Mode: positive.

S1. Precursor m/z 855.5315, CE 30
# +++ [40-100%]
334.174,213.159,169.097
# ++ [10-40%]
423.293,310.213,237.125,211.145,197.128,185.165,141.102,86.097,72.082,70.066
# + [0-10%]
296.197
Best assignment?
Fragments with one fitting formula: 86.097 C5H12N+, 72.082 C4H10N+, 70.066 C4H8N+. Often a marker: 70.066 (proline immonium); isomers are possible. Eluted at 12.3 min.

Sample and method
Organism or sample type: Homo sapiens
Acquired on: Agilent 6545 QTOF
Strain: MDA-MB-231
Material: breast cancer cells
Genotype: KDM2B knockdown (shKDM2B)
Extract: 80% methanol
This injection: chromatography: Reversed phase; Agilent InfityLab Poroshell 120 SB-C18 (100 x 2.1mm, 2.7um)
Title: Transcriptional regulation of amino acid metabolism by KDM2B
